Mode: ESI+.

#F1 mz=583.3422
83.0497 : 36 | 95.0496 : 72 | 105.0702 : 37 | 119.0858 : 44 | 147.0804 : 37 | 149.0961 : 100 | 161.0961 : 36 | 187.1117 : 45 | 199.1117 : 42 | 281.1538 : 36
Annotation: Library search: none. Candidate ion formulas, none certain: C38H47O5+, score 0.73. Under C38H47O5+: fragment formulas: 281.1538 C19H21O2+, 199.1117 C14H15O+, 187.1117 C13H15O+, 161.0961 C11H13O+, 147.0804 C10H11O+, 119.0858 C9H11+, 105.0702 C8H9+, 95.0496 C6H7O+, 83.0497 C5H7O+. Eluted at 9.6 min.

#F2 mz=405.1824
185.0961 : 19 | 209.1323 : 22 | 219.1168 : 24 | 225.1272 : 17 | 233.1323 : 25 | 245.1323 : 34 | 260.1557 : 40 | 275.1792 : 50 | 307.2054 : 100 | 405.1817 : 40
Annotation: Probably not a sample metabolite as such: calcium adduct ion, CaC17H34N2O4Cl+. Confidence 0.65. Eluted at 8.8 min.

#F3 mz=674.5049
99.0809 : 5 C6H11O+ | 101.0966 : 4 C6H13O+ | 115.0757 : 14 C6H11O2+ | 117.0913 : 100 C6H13O2+ | 175.1329 : 39 C9H19O3+ | 233.1747 : 14 C12H25O4+
Annotation: [M+NH4]+ of C33H68O12, probably PPG (11), CC(O)COC(C)COC(C)COC(C)COC(C)COC(C)COC(C)COC(C)COC(C)COC(C)COC(C)CO. Confidence 0.71. Eluted at 9.5 min.
Structure candidates for C33H68O12 [M+NH4]+, most likely first: PPG (11), CC(O)COC(C)COC(C)COC(C)COC(C)COC(C)COC(C)COC(C)COC(C)COC(C)COC(C)CO (0.71); other (0.29)

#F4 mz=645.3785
95.0496 : 73 C6H7O+ | 107.0859 : 50 C8H11+ | 119.0858 : 55 C9H11+ | 121.1014 : 56 | 133.1013 : 63 | 135.0805 : 55 | 137.0961 : 51 C9H13O+ | 145.1012 : 51 | 149.0961 : 100 | 171.1168 : 49 C13H15+
Annotation: Ion formula probably C40H53O7+. Confidence 0.53. Eluted at 9.5 min.

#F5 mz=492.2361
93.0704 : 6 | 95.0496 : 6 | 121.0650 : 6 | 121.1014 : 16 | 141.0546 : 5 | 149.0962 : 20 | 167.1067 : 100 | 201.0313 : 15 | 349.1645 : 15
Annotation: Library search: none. Candidate ion formulas, none certain: C22H39NO9P+, score 0.28. By mass alone: 121.0650 C8H9O+, 95.0496 C6H7O+, 93.0704 C7H9+. Eluted at 8.9 min.

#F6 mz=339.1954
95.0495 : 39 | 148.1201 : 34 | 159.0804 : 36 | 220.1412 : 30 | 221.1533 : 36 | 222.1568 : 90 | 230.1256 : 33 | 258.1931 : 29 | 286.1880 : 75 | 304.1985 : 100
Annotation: The ion is C22H27O3+. Another ion of the same compound would help confirm this. Some main peaks are unassigned, so the spectrum may be mixed. Eluted at 9.3 min.

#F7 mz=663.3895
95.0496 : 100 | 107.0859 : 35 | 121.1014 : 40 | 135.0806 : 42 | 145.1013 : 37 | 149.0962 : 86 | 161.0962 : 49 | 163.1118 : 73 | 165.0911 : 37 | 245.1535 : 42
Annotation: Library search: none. Candidate ion formulas, none certain: C40H55O8+, score 0.77. Top candidate: [M+H]+ of C40H54O8. Under C40H55O8+: assigned ions: 245.1535 C16H21O2+, 165.0911 C10H13O2+, 163.1118 C11H15O+, 161.0962 C11H13O+, 107.0859 C8H11+, 95.0496 C6H7O+. Eluted at 8.7 min.

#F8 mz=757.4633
95.0480 : 1 | 112.1105 : 2 | 244.2634 : 2 C15H34NO+ | 248.2007 : 2 C16H26NO+ | 643.4132 : 2 | 661.4213 : 4 C40H57N2O6+ (C2H8O4 lost) | 679.4315 : 13 C40H59N2O7+ (C2H6O3 lost) | 697.4423 : 29 C40H61N2O8+ (C2H4O2 lost) | 739.4528 : 10 C42H63N2O9+ (H2O lost) | 757.4634 : 100 C42H65N2O10+ precursor
Annotation: Likely formula C42H64N2O10 ([M+H]+, ion C42H65N2O10+). Confidence 0.71. Eluted at 9.5 min.
Structure candidates for C42H64N2O10 [M+H]+, most likely first: CNCCNCC1(O)C2OC(=O)C=C2C2C(CC3(O)C2(C)CCC2C3(O)CC3CC(C(C)C4CCCC4)CCC4C(O)CCC2(C=O)C34OC(C)=O)C1O (in silico) (0.05); CNCCNCC1(O)C2OC(=O)C=C2C2C(CC3(OC(C)=O)C2(C)CCC2C3(O)CC3CC(C(C)C4CCCC4)CCC4C(O)CCC2(C=O)C34O)C1O (in silico) (0.03); CNCCNCC1(O)C2OC(=O)C=C2C2C(CC3(O)C2(C)CCC2C3(O)CC3CC(C(C)C4CCCC4)CCC4C(OC(C)=O)CCC2(C=O)C34O)C1O (in silico) (0.03); other (0.89)

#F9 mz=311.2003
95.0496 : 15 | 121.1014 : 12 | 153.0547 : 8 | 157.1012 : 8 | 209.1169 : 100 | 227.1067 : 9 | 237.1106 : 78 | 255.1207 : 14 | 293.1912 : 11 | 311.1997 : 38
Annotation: Ion formula probably C21H27O2+. Some main peaks are unassigned, so the spectrum may be mixed. Eluted at 9.3 min.

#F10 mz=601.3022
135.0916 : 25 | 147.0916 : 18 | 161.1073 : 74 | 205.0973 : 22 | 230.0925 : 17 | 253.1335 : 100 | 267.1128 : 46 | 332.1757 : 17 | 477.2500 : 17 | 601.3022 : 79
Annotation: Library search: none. Candidate ion formulas, none certain: C34H41N4O6+, score 0.16. By mass alone: 161.1073 C10H13N2+, 147.0916 C9H11N2+. Eluted at 8.8 min.

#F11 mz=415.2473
97.0287 : 100 C5H5O2+ | 111.0806 : 19 C7H11O+ | 121.0648 : 18 C8H9O+ | 133.1010 : 32 | 135.0803 : 20 | 153.0908 : 39 C9H13O2+ | 157.1009 : 15 C12H13+ | 159.0802 : 25 C11H11O+ | 161.0958 : 15 C11H13O+ | 213.1270 : 15 C15H17O+
Annotation: Likely formula C25H34O5 ([M+H]+, ion C25H35O5+). Confidence 0.86. Eluted at 9.5 min.

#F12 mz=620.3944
107.0858 : 37 C8H11+ | 121.1013 : 31 | 131.0855 : 51 C10H11+ | 135.0804 : 61 | 147.0803 : 25 C10H11O+ | 149.0960 : 100 | 153.0909 : 55 C9H13O2+ | 205.1221 : 25 C13H17O2+ | 285.1845 : 72 C19H25O2+ | 301.1794 : 51 C19H25O3+
Annotation: Ion formula probably C38H54NO6+. Confidence 0.75. Eluted at 9.8 min.

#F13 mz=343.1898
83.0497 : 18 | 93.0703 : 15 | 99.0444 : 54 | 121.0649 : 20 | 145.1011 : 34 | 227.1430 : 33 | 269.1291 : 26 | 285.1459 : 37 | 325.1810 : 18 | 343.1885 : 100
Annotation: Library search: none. Formula: undetermined. By mass alone: 121.0649 C8H9O+, 99.0444 C5H7O2+, 93.0703 C7H9+, 83.0497 C5H7O+. Eluted at 8.9 min.

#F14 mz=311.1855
95.0496 : 19 C6H7O+ | 109.1015 : 12 C8H13+ | 119.0857 : 14 C9H11+ | 121.1013 : 20 | 123.0806 : 12 | 209.1166 : 100 C12H17O3+ | 227.1066 : 25 C15H15O2+ (C2H12O3 lost) | 237.1104 : 76 | 255.1200 : 14 | 293.1887 : 14
Annotation: Ion formula probably C17H27O5+. Confidence 0.85. Eluted at 9.3 min.
Structure candidates for C17H26O5 [M+H]+, most likely first: Botrydial, CC(=O)OC1CC(C)C(C=O)C2(O)C1C(C)(C)CC2(C)C=O (0.06); 10-dehydroxy dihydrobotrydialone, CC(=O)OC1CC(C)C2COC(=O)C3(C)CC(C)(C)C1C23O (0.05); C=C1C(O)CC2CC3(C)C(OC(C)=O)CC(C)(CO)C3C12O (0.04); other (0.85)

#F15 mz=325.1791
83.0497 : 26 C5H7O+ | 109.1015 : 14 C8H13+ | 181.1010 : 30 C14H13+ | 195.1168 : 42 C15H15+ | 207.1169 : 18 C16H15+ | 209.0962 : 43 C15H13O+ | 209.1323 : 16 C16H17+ | 223.1118 : 48 C16H15O+ | 279.1733 : 15 | 325.1788 : 100 C21H25O3+ precursor
Annotation: Ion formula probably C21H25O3+. This scan alone may not settle the call. Confidence 0.81. Eluted at 9.5 min.

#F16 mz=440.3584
81.0705 : 10 C6H9+ | 83.0861 : 14 C6H11+ | 89.0603 : 100 C4H9O2+ | 95.0860 : 10 C7H11+ | 97.1017 : 27 C7H13+ | 111.1171 : 17 C8H15+ | 133.0860 : 67 | 177.1123 : 13 C8H17O4+ | 239.1488 : 28 C10H23O6+ | 405.3210 : 67 C22H45O6+ (H2O + NH3 lost)
Annotation: Likely formula C22H46O7 ([M+NH4]+, ion C22H50NO7+). Confidence 0.99. Eluted at 8.9 min.
Structure candidates for C22H46O7 [M+NH4]+, most likely first: CCCCCCCCCCC(O)COCCOCCOCCOCCOCCO (0.30); OCCCCCCCCCCCCOCCOCCOCCOCCOCCO (0.09); other (0.61)

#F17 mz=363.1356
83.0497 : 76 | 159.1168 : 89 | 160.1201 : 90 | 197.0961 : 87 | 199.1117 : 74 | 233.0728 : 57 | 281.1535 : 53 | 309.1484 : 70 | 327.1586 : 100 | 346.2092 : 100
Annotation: Probably not a sample metabolite as such: calcium adduct ion, CaC17H25NO5+. Confidence 0.60. Eluted at 8.8 min.

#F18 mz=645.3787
95.0496 : 98 C6H7O+ | 107.0859 : 50 C8H11+ | 119.0858 : 53 C9H11+ | 121.1014 : 64 | 133.1013 : 57 | 135.0805 : 53 | 145.1012 : 50 | 149.0961 : 100 | 161.0961 : 50 C11H13O+ | 167.1067 : 75 C10H15O2+
Annotation: Ion formula probably C40H53O7+. Confidence 0.53. Eluted at 8.8 min.

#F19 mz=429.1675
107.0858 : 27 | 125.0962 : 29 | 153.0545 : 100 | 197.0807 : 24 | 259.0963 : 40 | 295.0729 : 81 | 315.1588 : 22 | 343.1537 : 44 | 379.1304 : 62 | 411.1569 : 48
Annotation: Probably not a sample metabolite as such: calcium adduct ion, CaC18H31NO8+. Confidence 0.55. Eluted at 9.1 min.

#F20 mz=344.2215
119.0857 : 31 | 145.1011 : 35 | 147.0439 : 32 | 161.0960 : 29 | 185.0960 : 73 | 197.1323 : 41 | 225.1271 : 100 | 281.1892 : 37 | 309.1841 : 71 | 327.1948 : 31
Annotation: Probably not a sample metabolite as such: calcium adduct ion, CaC15H34N3O3+. Confidence 0.51. Eluted at 9.8 min.

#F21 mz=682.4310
95.0496 : 100 C6H7O+ | 121.1014 : 13 | 145.1012 : 18 | 149.0961 : 26 | 153.0910 : 15 C9H13O2+ | 157.1013 : 12 C12H13+ | 171.1167 : 13 C13H15+ | 173.0961 : 17 C12H13O+ | 189.1273 : 12 C13H17O+ | 383.2215 : 17 C24H31O4+
Annotation: Ion formula probably C40H60NO8+. Confidence 0.52. Eluted at 8.8 min.

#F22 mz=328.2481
95.0859 : 6 C7H11+ | 123.0806 : 8 | 140.1069 : 27 C8H14NO+ | 158.1174 : 100 C8H16NO2+ | 163.1116 : 8 C11H15O+ | 164.1150 : 8 | 176.1280 : 43 C8H18NO3+ | 219.1333 : 6 | 310.2374 : 12 C18H32NO3+ (H2O lost) | 328.2477 : 35 C18H34NO4+ precursor
Annotation: [M+H]+ of C18H33NO4; probably CC(C)CC1NC(=O)CCCCCCCC(C)OC(=O)CC1O or a near isomer. Confidence 0.74. Eluted at 8.9 min.
Structure candidates for C18H33NO4 [M+H]+, most likely first: CC(C)CC1NC(=O)CCCCCCCC(C)OC(=O)CC1O (0.31); other (0.69)

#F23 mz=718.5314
99.0810 : 7 C6H11O+ | 101.0602 : 15 C5H9O2+ | 103.0758 : 67 C5H11O2+ | 115.0757 : 25 C6H11O2+ | 117.0913 : 100 C6H13O2+ | 161.1173 : 33 C8H17O3+ | 175.1329 : 35 C9H19O3+ | 219.1590 : 16 C11H23O4+ | 233.1747 : 10 C12H25O4+ | 288.2898 : 7 C17H38NO2+
Annotation: Likely formula C35H72O13 ([M+NH4]+, ion C35H76NO13+). Confidence 0.88. Eluted at 9.5 min.
Structure candidates for C35H72O13 [M+NH4]+, most likely first: CC(O)COC(C)COC(C)COC(C)COC(C)COC(C)COC(C)COC(C)COC(C)COC(C)COC(C)COCCO (in silico) (0.13); CC(CO)OCC(C)OCC(C)OCC(C)OCC(C)OCC(C)OCC(C)OCC(C)OCC(C)OCC(C)OCC(C)OCCO (in silico) (0.05); other (0.82)

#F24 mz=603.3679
93.0703 : 32 C7H9+ | 95.0496 : 32 C6H7O+ | 107.0858 : 50 C8H11+ | 121.1013 : 36 | 131.0856 : 60 C10H11+ | 135.0804 : 77 | 147.0804 : 29 C10H11O+ | 149.0961 : 100 | 153.0909 : 54 C9H13O2+ | 285.1846 : 48 C19H25O2+
Annotation: Ion formula probably C38H51O6+. Another ion of the same compound would help confirm this. Confidence 0.74. Eluted at 9.8 min.

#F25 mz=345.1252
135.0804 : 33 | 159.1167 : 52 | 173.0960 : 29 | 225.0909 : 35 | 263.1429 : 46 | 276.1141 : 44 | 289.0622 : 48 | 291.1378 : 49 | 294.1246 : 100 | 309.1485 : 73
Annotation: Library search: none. Candidate ion formulas, none certain: C20H22ClO3+, score 0.26. Losses from the precursor: HCl to 309.1485, C4H8 to 289.0622. By mass alone: 159.1167 C12H15+. Eluted at 8.8 min.

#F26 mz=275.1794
119.0857 : 9 C9H11+ | 131.0856 : 10 C10H11+ | 159.0805 : 13 | 191.1066 : 11 | 219.1010 : 9 | 219.1174 : 9 C17H15+ (C4H8 lost) | 233.1329 : 23 C18H17+ (C3H6 lost) | 245.1324 : 16 C19H17+ (C2H6 lost) | 260.1558 : 34 C20H20+• | 275.1811 : 100 C21H23+ precursor
Annotation: Ion formula probably C21H23+. Another ion of the same compound would help confirm this. Confidence 0.81. Eluted at 8.8 min.

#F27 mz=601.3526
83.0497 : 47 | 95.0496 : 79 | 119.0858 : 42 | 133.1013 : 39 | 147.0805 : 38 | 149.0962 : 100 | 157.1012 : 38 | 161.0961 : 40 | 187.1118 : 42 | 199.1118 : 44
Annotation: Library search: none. Candidate ion formulas, none certain: C38H49O6+, score 0.76. Top candidate: [M+H]+ of C38H48O6. Under C38H49O6+: main product ions: 199.1118 C14H15O+, 187.1118 C13H15O+, 161.0961 C11H13O+, 157.1012 C12H13+, 147.0805 C10H11O+, 119.0858 C9H11+, 95.0496 C6H7O+, 83.0497 C5H7O+. Eluted at 9.6 min.

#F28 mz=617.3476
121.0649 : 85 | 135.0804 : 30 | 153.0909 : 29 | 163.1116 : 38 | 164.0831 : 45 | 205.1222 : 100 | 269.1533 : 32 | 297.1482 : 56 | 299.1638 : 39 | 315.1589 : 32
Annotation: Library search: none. Candidate ion formulas, none certain: C38H49O7+, score 0.75. Top candidate: [M+H]+ of C38H48O7. Under C38H49O7+: assigned ions: 315.1589 C19H23O4+, 299.1638 C19H23O3+, 297.1482 C19H21O3+, 269.1533 C18H21O2+, 205.1222 C13H17O2+, 163.1116 C11H15O+, 153.0909 C9H13O2+, 121.0649 C8H9O+. Eluted at 9.7 min.

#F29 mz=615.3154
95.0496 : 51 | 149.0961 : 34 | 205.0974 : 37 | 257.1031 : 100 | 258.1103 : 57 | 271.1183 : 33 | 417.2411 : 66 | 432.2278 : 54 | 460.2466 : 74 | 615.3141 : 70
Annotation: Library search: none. Formula: undetermined. By mass alone: 95.0496 C6H7O+. Eluted at 9.3 min.

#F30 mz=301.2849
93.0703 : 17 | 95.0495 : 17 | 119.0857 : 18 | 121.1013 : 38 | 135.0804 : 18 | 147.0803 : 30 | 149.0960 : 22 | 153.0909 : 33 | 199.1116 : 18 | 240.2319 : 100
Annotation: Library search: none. Candidate ion formulas, none certain: C17H37N2O2+, score 0.50. Top candidate: [M+H]+ of C17H36N2O2. Under C17H37N2O2+: fragments: 240.2319 C15H30NO+, 153.0909 C9H13O2+, 119.0857 C9H11+, 95.0495 C6H7O+, 93.0703 C7H9+. Eluted at 8.9 min.

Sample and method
Species named by the depositors: Bacillariophyta
Acquired on: Q Exactive
Preparation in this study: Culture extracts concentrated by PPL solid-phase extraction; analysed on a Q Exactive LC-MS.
Extract: PPL solid-phase extraction
Title: Non-targeted metabolomics of diatom culture extracts
Repository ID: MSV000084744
